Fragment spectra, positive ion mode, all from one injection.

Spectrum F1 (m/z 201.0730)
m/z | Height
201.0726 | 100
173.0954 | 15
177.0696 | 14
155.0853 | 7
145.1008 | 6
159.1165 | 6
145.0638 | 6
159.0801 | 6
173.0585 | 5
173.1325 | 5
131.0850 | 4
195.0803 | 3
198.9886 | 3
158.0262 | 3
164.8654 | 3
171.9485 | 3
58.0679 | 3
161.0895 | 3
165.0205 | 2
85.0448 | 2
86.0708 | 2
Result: Fragments with one fitting formula: 155.0853 C12H11+, 86.0708 C3H8N3+. Eluted at 61 s.

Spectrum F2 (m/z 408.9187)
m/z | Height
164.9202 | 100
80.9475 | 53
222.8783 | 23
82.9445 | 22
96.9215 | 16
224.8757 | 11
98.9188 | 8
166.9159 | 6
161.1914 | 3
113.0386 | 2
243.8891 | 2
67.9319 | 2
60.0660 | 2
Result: Likely inorganic or metal-containing ion. Eluted at 44 s.

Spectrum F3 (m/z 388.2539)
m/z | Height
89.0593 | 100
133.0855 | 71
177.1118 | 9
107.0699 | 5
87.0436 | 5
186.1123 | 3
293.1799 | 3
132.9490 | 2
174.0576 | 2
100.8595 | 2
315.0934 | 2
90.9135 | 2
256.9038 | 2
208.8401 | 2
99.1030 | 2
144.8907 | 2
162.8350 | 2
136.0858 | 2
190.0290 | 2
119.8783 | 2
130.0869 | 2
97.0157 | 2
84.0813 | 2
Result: Likely Octaethylene glycol, OCCOCCOCCOCCOCCOCCOCCOCCO (C16H34O9, [M+NH4]+). Likely class: Organooxygen compounds. Eluted at 107 s.
Peaks:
87.0436 = C4H7O2+
89.0593 = C4H9O2+
107.0699 = C4H11O3+
133.0855 = C6H13O3+
177.1118 = C8H17O4+
Candidates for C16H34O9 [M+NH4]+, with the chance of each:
Octaethylene glycol, OCCOCCOCCOCCOCCOCCOCCOCCO (90%)
none of these (10%)

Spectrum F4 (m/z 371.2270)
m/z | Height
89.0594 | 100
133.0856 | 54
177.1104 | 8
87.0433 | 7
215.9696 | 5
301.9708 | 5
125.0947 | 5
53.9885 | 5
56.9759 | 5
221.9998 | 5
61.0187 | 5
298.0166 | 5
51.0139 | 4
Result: [M+H]+ of C16H34O9; best candidate, uncertain: Octaethylene glycol, OCCOCCOCCOCCOCCOCCOCCOCCO. This scan alone may not settle the call. Eluted at 60 s.
Peaks:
87.0433 = C4H7O2+
89.0594 = C4H9O2+
133.0856 = C6H13O3+
Candidates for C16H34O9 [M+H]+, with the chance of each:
Octaethylene glycol, OCCOCCOCCOCCOCCOCCOCCOCCO (62%)
none of these (38%)

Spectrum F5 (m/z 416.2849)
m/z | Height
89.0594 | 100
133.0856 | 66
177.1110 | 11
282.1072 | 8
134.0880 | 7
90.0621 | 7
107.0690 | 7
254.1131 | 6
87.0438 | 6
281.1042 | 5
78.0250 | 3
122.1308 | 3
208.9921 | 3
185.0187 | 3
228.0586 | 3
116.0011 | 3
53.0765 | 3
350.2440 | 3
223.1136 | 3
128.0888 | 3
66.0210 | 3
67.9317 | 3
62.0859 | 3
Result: C18H42NO9+; most likely C18H38O9 as [M+NH4]+. No structure assigned. Likely class: Organooxygen compounds. Eluted at 97 s.
Peaks:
87.0438 = C4H7O2+
89.0594 = C4H9O2+
133.0856 = C6H13O3+
177.1110 = C8H17O4+
Candidates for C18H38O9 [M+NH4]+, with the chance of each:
3,6,9,12,15,18,21,24-octaoxahexacosan-1-ol, CCOCCOCCOCCOCCOCCOCCOCCOCCO (22%)
OCCOCCOCCOCCCCOCCOCCOCCOCCO (11%)
none of these (67%)

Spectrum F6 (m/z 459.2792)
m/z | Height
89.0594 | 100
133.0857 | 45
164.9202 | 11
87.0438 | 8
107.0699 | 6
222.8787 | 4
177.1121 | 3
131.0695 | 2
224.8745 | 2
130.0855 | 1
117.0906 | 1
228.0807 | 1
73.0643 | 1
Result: Likely decaethylene glycol, OCCOCCOCCOCCOCCOCCOCCOCCOCCOCCO or a close isomer (C20H42O11, [M+H]+). Likely class: Organooxygen compounds. Eluted at 53 s.
Peaks:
87.0438 = C4H7O2+
89.0594 = C4H9O2+
107.0699 = C4H11O3+
133.0857 = C6H13O3+
Candidates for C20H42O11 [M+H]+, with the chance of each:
decaethylene glycol, OCCOCCOCCOCCOCCOCCOCCOCCOCCOCCO (45%)
none of these (55%)

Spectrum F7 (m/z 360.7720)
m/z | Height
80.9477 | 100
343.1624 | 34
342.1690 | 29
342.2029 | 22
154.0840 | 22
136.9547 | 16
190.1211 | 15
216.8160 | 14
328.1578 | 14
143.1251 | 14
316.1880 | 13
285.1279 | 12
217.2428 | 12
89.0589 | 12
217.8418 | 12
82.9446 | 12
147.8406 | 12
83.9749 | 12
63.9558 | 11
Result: Likely inorganic or metal-containing ion. This scan alone may not settle the call. Eluted at 45 s.

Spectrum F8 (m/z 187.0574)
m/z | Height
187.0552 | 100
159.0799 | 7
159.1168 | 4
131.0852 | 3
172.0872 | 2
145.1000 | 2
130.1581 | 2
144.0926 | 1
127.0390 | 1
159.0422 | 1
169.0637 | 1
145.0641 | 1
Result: Likely inorganic or metal-containing ion. This scan alone may not settle the call. Eluted at 60 s.

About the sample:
Source given for the study: environmental samples
Acquired on: Q Exactive
Preparation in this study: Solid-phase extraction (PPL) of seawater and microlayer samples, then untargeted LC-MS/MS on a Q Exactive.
Extract: solid-phase extraction (PPL)
Setting: seaspray mesocosm
Material: dissolved organic matter
Study: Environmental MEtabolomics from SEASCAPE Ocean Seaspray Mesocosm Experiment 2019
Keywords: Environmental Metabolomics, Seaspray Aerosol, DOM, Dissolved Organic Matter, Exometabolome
